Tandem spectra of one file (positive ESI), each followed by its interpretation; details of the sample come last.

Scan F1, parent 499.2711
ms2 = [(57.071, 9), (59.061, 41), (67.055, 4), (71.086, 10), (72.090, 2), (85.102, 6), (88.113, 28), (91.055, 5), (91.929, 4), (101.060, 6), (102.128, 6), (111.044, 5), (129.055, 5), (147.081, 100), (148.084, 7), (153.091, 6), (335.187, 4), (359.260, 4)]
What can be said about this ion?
Tentative composition C29H39O7+. This ion alone may not settle the call. Confidence 0.58. Retention time: 167 s.
Annotated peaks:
- 57.071 C4H9+
- 71.086 C5H11+
- 85.102 C6H13+
- 91.055 C7H7+
- 101.060 C5H9O2+
- 111.044 C6H7O2+
- 129.055 C6H9O3+
- 147.081 C10H11O+
- 153.091 C9H13O2+
- 335.187 C19H27O5+
- 359.260 C23H35O3+

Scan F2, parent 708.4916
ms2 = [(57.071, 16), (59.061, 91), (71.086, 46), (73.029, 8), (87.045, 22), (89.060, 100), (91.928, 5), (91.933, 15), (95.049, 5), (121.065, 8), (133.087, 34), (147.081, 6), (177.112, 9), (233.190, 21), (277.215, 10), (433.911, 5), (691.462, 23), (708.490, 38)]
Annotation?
Tentative composition C36H70NO12+. Confidence 0.61. Retention time: 170 s.
Candidates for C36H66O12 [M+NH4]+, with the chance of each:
- 44% Octoxynol-11, CC(C)(C)CC(C)(C)c1ccc(OCCOCCOCCOCCOCCOCCOCCOCCOCCOCCOCCO)cc1
- 4% CCCCCCCCc1ccc(OCCOCCOCCOCCOCCOCCOCCOCCOCCOCCOCCO)cc1
- 52% something else
Annotated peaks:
- 57.071 C4H9+
- 71.086 C5H11+
- 73.029 C3H5O2+
- 87.045 C4H7O2+
- 89.060 C4H9O2+
- 95.049 C6H7O+
- 121.065 C8H9O+
- 133.087 C6H13O3+
- 147.081 C10H11O+
- 177.112 C8H17O4+
- 233.190 C16H25O+
- 691.462 C36H67O12+ (loss of NH3)
- 708.490 C36H70NO12+ (precursor)

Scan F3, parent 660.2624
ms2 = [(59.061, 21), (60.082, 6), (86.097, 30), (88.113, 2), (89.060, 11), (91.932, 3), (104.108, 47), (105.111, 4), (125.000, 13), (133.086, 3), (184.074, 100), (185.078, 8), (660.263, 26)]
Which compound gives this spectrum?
By mass alone: 104.108 C5H14NO+, 89.060 C4H9O2+, 86.097 C5H12N+, 60.082 C3H10N+, 59.061 C2H7N2+. Retention time: 168 s.

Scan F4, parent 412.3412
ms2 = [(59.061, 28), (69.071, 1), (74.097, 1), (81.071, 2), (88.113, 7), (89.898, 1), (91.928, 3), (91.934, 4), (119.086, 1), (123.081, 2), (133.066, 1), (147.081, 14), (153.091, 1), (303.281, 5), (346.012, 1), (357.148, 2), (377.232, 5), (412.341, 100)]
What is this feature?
Tentative composition C22H47NNaO4+. This ion alone may not settle the call. Retention time: 168 s.

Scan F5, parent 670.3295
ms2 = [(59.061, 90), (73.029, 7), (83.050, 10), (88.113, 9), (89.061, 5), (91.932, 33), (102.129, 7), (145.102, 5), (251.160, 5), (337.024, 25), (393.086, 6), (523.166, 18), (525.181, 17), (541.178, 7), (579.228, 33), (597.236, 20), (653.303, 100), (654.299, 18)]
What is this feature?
Mass differences fit NH3 to 653.303. By mass alone: 102.129 C6H16N+, 89.061 C4H9O2+, 88.113 C5H14N+, 73.029 C3H5O2+, 59.061 C2H7N2+. Retention time: 168 s.

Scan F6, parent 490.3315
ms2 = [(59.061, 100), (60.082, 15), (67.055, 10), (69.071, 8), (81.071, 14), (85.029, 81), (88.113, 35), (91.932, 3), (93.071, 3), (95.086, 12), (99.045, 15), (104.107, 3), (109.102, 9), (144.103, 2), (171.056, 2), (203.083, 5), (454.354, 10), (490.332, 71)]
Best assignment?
By mass alone: 109.102 C8H13+, 95.086 C7H11+, 88.113 C5H14N+, 85.029 C4H5O2+, 81.071 C6H9+, 69.071 C5H9+, 67.055 C5H7+, 60.082 C3H10N+, 59.061 C2H7N2+. Retention time: 168 s.

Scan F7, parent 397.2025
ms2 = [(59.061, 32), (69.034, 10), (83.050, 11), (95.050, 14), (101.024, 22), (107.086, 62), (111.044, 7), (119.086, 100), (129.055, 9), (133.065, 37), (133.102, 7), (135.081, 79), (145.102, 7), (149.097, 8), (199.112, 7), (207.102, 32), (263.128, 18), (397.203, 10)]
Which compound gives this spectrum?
C24H29O5+; most likely C24H28O5 as [M+H]+. No structure assigned. Confidence 0.74. Retention time: 167 s.
Annotated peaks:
- 69.034 C4H5O+
- 83.050 C5H7O+
- 95.050 C6H7O+
- 101.024 C4H5O3+
- 107.086 C8H11+
- 111.044 C6H7O2+
- 119.086 C9H11+
- 129.055 C6H9O3+
- 133.065 C9H9O+
- 133.102 C10H13+
- 135.081 C9H11O+
- 145.102 C11H13+
- 149.097 C10H13O+
- 199.112 C14H15O+
- 207.102 C12H15O3+
- 263.128 C15H19O4+
- 397.203 C24H29O5+ (precursor)

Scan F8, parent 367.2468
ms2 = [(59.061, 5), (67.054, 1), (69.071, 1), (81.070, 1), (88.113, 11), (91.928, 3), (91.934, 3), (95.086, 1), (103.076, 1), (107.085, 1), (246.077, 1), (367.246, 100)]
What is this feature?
The ion is C19H36NaO5+. This ion alone may not settle the call. Retention time: 168 s.

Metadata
Organism or sample type: Homo sapiens
MS platform: Q-Exactive
Study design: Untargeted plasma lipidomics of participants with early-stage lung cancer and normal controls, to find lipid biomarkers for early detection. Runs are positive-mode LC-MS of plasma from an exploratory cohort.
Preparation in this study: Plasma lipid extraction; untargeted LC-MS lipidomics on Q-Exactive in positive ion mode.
Clinical group: normal control
Material: plasma
Method: positive mode LC-MS, Q-Exactive
Data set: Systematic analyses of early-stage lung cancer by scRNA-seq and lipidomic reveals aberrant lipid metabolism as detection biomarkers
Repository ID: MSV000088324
